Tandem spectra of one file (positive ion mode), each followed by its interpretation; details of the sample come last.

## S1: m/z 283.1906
{89.0604, 100}
{116.9724, 94}
{123.0809, 72} <C8H11O+ (loss of C8H16O3)>
{260.0798, 68}
{158.9954, 67}
{177.0061, 64}
{95.0862, 60} <C7H11+ (loss of C9H16O4)>
{174.9904, 57}
{173.0111, 56}
{109.1016, 52} <C8H13+ (loss of C8H14O4)>
{111.0445, 51} <C6H7O2+ (loss of C10H20O2)>
{69.0707, 49} <C5H9+>
{81.0707, 43} <C6H9+>
{121.1015, 41} <C9H13+ (loss of C7H14O4)>
Which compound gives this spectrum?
C16H27O4+; most likely C16H26O4 as [M+H]+. No structure assigned. Estimated probability 0.76. Retention 14.7 min.

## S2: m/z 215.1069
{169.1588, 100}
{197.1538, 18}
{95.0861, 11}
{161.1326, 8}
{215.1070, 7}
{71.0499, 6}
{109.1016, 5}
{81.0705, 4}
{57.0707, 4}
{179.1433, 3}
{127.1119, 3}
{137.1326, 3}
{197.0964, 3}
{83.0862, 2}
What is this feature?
C14H15O2+; most likely C14H14O2 as [M+H]+. No structure assigned. Much of the strong signal is not assigned to this ion. Retention 15.2 min.

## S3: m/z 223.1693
{149.0236, 100}
{93.0705, 40} <C7H9+ (loss of C7H14O2)>
{95.0862, 38} <C7H11+ (loss of C7H12O2)>
{107.0860, 37} <C8H11+ (loss of C6H12O2)>
{81.0707, 36} <C6H9+ (loss of C8H14O2)>
{163.1485, 36} <C12H19+ (loss of C2H4O2)>
{121.1016, 28} <C9H13+ (loss of C5H10O2)>
{205.1593, 23} <C14H21O+ (loss of H2O)>
{135.0806, 20} <C9H11O+ (loss of C5H12O)>
{109.1018, 20} <C8H13+ (loss of C6H10O2)>
{177.0551, 19}
{149.0965, 18} <C10H13O+ (loss of C4H10O)>
{187.1488, 15} <C14H19+ (loss of 2 H2O)>
{223.1691, 15} <C14H23O2+ (precursor)>
Identity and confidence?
The ion is C14H23O2+. Estimated probability 1.00. Retention 14.9 min.

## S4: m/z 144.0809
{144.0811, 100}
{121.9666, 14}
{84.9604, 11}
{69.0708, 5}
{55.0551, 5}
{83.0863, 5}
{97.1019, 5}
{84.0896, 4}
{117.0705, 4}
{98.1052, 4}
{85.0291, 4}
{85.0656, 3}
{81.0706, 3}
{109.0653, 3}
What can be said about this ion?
Tentative composition C10H10N+. Retention 15.2 min.

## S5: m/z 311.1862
{275.2009, 100}
{133.1014, 23} <C10H13+ (loss of C7H14O5)>
{81.0705, 22} <C6H9+>
{95.0861, 21} <C7H11+>
{131.0858, 20} <C10H11+ (loss of C7H16O5)>
{119.0859, 19} <C9H11+ (loss of C8H16O5)>
{107.0496, 19} <C7H7O+>
{91.0548, 17} <C7H7+>
{117.0702, 17} <C9H9+ (loss of C8H18O5)>
{257.1903, 17}
{293.2113, 17}
{121.1015, 15} <C9H13+ (loss of C8H14O5)>
{109.1016, 15} <C8H13+>
{147.1170, 14} <C11H15+ (loss of C6H12O5)>
Annotation?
Tentative composition C17H27O5+. Estimated probability 0.78. Retention 13.6 min.

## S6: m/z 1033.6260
{453.3010, 100} <C29H41O4+>
{175.1485, 86} <C13H19+>
{435.2903, 77} <C29H39O3+>
{407.2953, 72} <C28H39O2+>
{425.3068, 67} <C28H41O3+>
{471.3116, 44} <C29H43O5+>
{233.1539, 40} <C15H21O2+>
{173.1327, 34} <C13H17+>
{221.1538, 32} <C14H21O2+>
{409.3108, 30} <C28H41O2+>
{187.1485, 29} <C14H19+>
{215.1434, 29} <C15H19O+>
{193.1592, 24} <C13H21O+>
{219.1384, 22} <C14H19O2+>
Which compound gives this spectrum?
Tentative composition C60H89O14+. Estimated probability 0.78. Retention 14.3 min.

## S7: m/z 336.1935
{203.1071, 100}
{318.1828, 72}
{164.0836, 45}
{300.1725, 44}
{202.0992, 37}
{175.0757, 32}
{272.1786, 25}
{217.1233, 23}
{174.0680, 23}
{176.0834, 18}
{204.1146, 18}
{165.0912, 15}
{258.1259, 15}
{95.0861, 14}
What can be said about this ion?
Reads as calcium adduct ion (CaC13H32N2O5+). Estimated probability 0.57. Retention 14.3 min.

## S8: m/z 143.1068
{97.1017, 100} <C7H13+ (loss of CH2O2)>
{83.0862, 85} <C6H11+ (loss of C2H4O2)>
{69.0707, 72} <C5H9+ (loss of C3H6O2)>
{55.0552, 69} <C4H7+ (loss of C4H8O2)>
{85.0655, 62} <C5H9O+ (loss of C3H6O)>
{125.0964, 49} <C8H13O+ (loss of H2O)>
{97.0654, 48} <C6H9O+ (loss of C2H6O)>
{143.1069, 29} <C8H15O2+ (precursor)>
{107.0860, 24} <C8H11+ (loss of 2 H2O)>
{71.0499, 19} <C4H7O+ (loss of C4H8O)>
{83.0499, 18} <C5H7O+ (loss of C3H8O)>
{125.0601, 18}
{69.0343, 17} <C4H5O+ (loss of C4H10O)>
{79.0549, 15} <C6H7+ (loss of C2H8O2)>
Annotation?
C8H15O2+; most likely C8H14O2 as [M+H]+. No structure assigned. Estimated probability 0.83. Retention 14.1 min.

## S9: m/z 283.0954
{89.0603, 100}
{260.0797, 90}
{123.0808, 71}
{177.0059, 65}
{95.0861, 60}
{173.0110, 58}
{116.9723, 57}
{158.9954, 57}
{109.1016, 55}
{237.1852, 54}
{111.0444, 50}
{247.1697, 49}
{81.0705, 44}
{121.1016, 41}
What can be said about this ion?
By mass alone: 121.1016 C9H13+, 109.1016 C8H13+, 95.0861 C7H11+, 89.0603 C4H9O2+, 81.0705 C6H9+. Retention 14.7 min.

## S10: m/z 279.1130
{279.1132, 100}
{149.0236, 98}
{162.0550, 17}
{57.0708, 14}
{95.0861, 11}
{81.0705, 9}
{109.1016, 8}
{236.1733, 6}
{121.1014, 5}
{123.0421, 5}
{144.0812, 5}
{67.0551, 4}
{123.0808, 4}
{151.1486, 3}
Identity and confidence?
By mass alone: 121.1014 C9H13+, 109.1016 C8H13+, 95.0861 C7H11+, 81.0705 C6H9+, 57.0708 C4H9+. Retention 14.8 min.

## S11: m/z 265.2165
{95.0862, 100} <C7H11+ (loss of C10H18O2)>
{101.0603, 90} <C5H9O2+ (loss of C12H20)>
{109.1015, 79} <C8H13+ (loss of C9H16O2)>
{69.0707, 72} <C5H9+ (loss of C12H20O2)>
{81.0707, 63} <C6H9+ (loss of C11H20O2)>
{241.9881, 59}
{151.1486, 56} <C11H19+ (loss of C6H10O2)>
{109.0656, 50} <C7H9O+ (loss of C10H20O)>
{123.0809, 46} <C8H11O+ (loss of C9H18O)>
{223.9776, 37}
{139.0756, 36} <C8H11O2+ (loss of C9H18)>
{121.1018, 36} <C9H13+ (loss of C8H16O2)>
{123.1173, 35} <C9H15+ (loss of C8H14O2)>
{137.0961, 35} <C9H13O+ (loss of C8H16O)>
Annotation?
C17H29O2+; most likely C17H28O2 as [M+H]+. No structure assigned. Estimated probability 0.77. Retention 15.9 min.

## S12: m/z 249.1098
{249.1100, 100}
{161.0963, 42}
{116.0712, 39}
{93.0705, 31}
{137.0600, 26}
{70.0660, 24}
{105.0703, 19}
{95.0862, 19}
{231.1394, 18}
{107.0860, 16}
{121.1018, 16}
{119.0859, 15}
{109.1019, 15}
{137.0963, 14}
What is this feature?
By mass alone: 121.1018 C9H13+, 119.0859 C9H11+, 116.0712 C5H10NO2+, 109.1019 C8H13+, 107.0860 C8H11+, 105.0703 C8H9+, 95.0862 C7H11+, 93.0705 C7H9+, 70.0660 C4H8N+. Retention 12.5 min.

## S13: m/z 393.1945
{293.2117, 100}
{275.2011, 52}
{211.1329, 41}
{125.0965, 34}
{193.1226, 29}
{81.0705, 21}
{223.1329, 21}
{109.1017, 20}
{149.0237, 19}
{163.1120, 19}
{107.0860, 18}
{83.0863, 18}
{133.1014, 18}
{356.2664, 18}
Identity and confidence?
Candidate ion formulas, none certain: C18H33O7S+, score 0.23. By mass alone: 133.1014 C10H13+, 109.1017 C8H13+, 107.0860 C8H11+, 83.0863 C6H11+, 81.0705 C6H9+. Retention 14.6 min.

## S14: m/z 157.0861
{69.0707, 100} <C5H9+ (loss of C3H4O3)>
{111.1173, 38}
{97.0654, 33} <C6H9O+ (loss of C2H4O2)>
{97.1017, 29}
{139.1119, 27}
{93.0705, 22} <C7H9+ (loss of CH2O2 + H2O)>
{55.0552, 21} <C4H7+ (loss of C4H6O3)>
{83.0863, 21} <C6H11+ (loss of C2H2O3)>
{111.0809, 20} <C7H11O+ (loss of CH2O2)>
{121.1016, 20}
{95.0861, 16} <C7H11+ (loss of CH2O3)>
{81.0706, 15} <C6H9+ (loss of C2H4O3)>
{115.9644, 15}
{139.0759, 14} <C8H11O2+ (loss of H2O)>
Identity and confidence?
C8H13O3+; most likely C8H12O3 as [M+H]+. No structure assigned. Estimated probability 0.75. Retention 14.5 min.

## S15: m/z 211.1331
{133.1014, 100} <C10H13+ (loss of C2H6O3)>
{151.1121, 84} <C10H15O+ from *C1CCC(=O)C1CC=CCC>
{105.0340, 75} <C7H5O+ (loss of C5H14O2)>
{193.1227, 59} <C12H17O2+ (loss of H2O)>
{95.0861, 48} <C7H11+ (loss of C5H8O3)>
{109.1016, 44} <C8H13+ (loss of C4H6O3)>
{147.1169, 42} <C11H15+ (loss of CH2O2 + H2O)>
{81.0706, 39} <C6H9+ (loss of C6H10O3)>
{135.1171, 37} <C10H15+ (loss of C2H4O3)>
{175.1482, 29}
{211.1318, 28} <C12H19O3+ (precursor)>
{175.1120, 28} <C12H15O+ (loss of 2 H2O)>
{107.0860, 28} <C8H11+ (loss of C4H8O3)>
{69.0707, 27} <C5H9+ from *CC=CCC>
Best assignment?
Likely Jasmonic acid, CCC=CCC1C(=O)CCC1CC(=O)O (C12H18O3, [M+H]+). Estimated probability 0.79. Retention 14.3 min.
Structure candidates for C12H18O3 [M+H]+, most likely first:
  Jasmonic acid, CCC=CCC1C(=O)CCC1CC(=O)O 0.79
  other 0.21

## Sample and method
Sample origin: Mus musculus
MS platform: Q-Exactive
Study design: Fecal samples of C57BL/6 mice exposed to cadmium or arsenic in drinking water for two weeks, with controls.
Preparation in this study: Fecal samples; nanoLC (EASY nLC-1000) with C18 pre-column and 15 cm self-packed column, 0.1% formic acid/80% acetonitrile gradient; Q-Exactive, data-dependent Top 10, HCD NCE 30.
Sample: time: 2 weeks exposure; method: nanoLC Q-Exactive positive DDA; material: feces; strain: C57BL/6; medium: drinking water
Dataset: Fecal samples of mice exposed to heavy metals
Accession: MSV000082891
